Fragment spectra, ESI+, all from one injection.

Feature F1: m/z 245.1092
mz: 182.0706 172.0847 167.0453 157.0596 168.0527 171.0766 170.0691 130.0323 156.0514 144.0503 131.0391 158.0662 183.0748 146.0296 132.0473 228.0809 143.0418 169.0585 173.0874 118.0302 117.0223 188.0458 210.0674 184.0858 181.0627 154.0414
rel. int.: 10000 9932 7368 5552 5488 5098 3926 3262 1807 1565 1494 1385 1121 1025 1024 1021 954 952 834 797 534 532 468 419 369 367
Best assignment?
Neutral losses: NH3 to 228.0809. RT = 2.3 min

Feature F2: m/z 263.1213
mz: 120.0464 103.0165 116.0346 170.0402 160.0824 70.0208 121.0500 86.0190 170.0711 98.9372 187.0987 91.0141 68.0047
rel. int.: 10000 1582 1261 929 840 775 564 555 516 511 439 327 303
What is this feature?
Unknown. RT = 2.3 min

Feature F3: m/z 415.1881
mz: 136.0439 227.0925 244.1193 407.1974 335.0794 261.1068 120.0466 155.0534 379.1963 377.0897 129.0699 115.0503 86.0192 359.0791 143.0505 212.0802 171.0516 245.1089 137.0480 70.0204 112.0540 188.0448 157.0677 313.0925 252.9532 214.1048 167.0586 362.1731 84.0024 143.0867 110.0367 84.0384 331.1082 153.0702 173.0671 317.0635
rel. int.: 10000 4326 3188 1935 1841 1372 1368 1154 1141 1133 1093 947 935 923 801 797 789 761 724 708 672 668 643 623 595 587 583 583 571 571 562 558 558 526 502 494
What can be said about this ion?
By mass alone: 129.0699 C10H9+, 115.0503 C4H7N2O2+. RT = 2.3 min

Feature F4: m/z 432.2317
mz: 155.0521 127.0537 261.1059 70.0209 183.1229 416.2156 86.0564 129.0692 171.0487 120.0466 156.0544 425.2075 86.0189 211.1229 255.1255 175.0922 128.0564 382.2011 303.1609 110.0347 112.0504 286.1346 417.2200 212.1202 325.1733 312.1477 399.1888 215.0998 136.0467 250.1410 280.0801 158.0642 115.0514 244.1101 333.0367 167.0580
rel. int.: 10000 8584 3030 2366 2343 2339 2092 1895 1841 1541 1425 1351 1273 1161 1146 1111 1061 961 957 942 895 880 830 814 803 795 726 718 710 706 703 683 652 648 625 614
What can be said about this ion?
By mass alone: 129.0692 C10H9+, 127.0537 C10H7+, 112.0504 C4H6N3O+, 110.0347 C4H4N3O+. RT = 2.3 min

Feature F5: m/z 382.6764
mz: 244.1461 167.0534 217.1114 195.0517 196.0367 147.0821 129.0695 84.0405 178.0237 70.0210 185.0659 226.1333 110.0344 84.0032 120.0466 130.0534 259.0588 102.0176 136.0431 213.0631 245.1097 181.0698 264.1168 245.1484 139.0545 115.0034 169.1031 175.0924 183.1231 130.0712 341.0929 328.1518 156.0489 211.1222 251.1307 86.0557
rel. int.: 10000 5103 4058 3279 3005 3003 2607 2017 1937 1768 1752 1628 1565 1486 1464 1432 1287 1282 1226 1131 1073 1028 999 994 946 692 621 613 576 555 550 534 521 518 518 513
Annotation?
By mass alone: 129.0695 C10H9+, 115.0034 C4H3O4+, 110.0344 C4H4N3O+. RT = 2.4 min

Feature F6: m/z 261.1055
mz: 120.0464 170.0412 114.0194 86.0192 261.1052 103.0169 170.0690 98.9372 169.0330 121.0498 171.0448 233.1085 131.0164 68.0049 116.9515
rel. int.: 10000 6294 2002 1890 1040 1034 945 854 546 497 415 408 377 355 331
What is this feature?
Neutral losses: C3H9NO2 to 170.0412. RT = 2.4 min

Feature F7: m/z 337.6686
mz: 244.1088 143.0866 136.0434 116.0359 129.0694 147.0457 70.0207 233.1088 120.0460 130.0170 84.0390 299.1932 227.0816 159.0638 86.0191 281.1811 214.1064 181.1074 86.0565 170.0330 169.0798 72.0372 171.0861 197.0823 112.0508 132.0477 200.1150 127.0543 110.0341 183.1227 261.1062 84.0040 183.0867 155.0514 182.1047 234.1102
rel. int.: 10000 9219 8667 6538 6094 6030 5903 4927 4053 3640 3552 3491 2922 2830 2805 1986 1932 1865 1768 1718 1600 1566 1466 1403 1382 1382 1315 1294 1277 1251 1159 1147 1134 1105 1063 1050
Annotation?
By mass alone: 129.0694 C10H9+, 127.0543 C10H7+, 110.0341 C4H4N3O+. RT = 2.5 min

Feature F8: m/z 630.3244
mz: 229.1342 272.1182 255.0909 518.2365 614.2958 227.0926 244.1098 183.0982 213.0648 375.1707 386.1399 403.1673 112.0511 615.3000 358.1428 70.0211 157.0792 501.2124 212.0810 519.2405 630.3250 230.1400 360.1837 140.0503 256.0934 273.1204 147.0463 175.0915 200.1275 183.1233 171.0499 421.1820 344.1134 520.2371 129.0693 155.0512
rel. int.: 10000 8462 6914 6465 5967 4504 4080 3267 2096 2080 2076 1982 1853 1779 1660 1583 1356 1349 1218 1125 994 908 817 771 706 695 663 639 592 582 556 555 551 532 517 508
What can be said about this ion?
By mass alone: 140.0503 C10H6N+, 129.0693 C10H9+. RT = 2.5 min

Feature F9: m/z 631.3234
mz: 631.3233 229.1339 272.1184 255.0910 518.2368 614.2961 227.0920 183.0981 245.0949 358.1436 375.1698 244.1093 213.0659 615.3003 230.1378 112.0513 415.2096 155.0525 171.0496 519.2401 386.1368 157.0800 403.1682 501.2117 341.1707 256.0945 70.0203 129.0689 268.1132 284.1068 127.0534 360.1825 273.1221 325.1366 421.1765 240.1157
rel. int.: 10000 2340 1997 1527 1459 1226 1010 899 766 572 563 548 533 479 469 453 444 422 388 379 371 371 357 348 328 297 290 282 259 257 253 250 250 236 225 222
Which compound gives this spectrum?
Neutral losses: NH3 to 614.2961. RT = 2.6 min

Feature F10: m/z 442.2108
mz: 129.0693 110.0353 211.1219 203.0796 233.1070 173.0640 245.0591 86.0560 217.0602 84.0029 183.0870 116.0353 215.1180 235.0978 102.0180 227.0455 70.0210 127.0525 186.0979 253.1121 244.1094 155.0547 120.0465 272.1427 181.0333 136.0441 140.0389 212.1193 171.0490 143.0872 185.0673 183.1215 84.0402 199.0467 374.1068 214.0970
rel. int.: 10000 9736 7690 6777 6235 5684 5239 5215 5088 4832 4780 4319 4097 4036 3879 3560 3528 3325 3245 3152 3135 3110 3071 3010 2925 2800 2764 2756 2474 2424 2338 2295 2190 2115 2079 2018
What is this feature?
By mass alone: 129.0693 C10H9+, 102.0180 C3H4NO3+. RT = 2.6 min

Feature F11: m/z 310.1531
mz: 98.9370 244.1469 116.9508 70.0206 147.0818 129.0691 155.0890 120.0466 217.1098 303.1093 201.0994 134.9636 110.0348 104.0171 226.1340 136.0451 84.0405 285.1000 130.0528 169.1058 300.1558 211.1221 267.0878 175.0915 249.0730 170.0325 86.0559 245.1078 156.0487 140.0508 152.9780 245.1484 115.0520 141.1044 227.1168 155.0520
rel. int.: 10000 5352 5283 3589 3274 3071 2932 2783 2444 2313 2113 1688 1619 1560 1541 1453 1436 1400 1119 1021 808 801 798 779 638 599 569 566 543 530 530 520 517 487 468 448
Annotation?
By mass alone: 129.0691 C10H9+, 110.0348 C4H4N3O+. RT = 2.7 min

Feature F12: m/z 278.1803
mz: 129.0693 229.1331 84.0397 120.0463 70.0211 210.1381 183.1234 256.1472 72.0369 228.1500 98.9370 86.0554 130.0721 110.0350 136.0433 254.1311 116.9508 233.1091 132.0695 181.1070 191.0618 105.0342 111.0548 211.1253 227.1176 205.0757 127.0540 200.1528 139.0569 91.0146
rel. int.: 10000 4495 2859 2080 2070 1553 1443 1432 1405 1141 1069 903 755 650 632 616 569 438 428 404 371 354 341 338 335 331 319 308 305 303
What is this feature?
No confident match or formula. RT = 2.7 min

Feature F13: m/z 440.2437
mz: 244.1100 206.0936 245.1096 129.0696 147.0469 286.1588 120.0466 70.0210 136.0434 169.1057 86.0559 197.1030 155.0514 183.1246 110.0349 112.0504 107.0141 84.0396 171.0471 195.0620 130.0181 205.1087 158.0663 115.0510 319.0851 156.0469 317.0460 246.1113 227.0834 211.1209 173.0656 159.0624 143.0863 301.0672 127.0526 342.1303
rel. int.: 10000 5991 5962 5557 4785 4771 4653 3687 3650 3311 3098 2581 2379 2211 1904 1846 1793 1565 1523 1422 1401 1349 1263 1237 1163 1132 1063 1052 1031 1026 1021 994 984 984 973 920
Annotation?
By mass alone: 143.0863 C11H11+, 129.0696 C10H9+, 112.0504 C4H6N3O+, 110.0349 C4H4N3O+. RT = 2.7 min

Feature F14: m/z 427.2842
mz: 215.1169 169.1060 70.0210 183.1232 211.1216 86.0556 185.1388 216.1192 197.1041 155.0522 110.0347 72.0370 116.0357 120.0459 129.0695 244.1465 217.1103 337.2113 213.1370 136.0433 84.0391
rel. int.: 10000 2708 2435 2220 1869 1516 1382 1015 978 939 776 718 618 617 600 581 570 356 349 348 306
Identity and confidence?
By mass alone: 129.0695 C10H9+, 110.0347 C4H4N3O+. RT = 2.8 min

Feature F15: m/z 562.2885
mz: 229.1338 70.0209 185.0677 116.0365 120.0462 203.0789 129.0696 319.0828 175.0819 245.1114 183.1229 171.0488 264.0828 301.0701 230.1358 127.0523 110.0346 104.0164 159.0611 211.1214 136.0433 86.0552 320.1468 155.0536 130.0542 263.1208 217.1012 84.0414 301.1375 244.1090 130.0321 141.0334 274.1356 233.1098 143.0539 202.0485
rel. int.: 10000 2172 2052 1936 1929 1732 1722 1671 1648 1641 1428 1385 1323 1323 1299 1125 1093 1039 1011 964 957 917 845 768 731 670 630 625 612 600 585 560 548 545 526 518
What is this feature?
By mass alone: 129.0696 C10H9+, 110.0346 C4H4N3O+. RT = 2.8 min

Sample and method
Sample origin: Paenibacillus
Acquired on: impact HD
Medium: BHI
Material: bacterial culture extract
Time: 96 h
Title: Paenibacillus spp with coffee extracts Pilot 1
Keywords: Paenibacillus, Coffee
MassIVE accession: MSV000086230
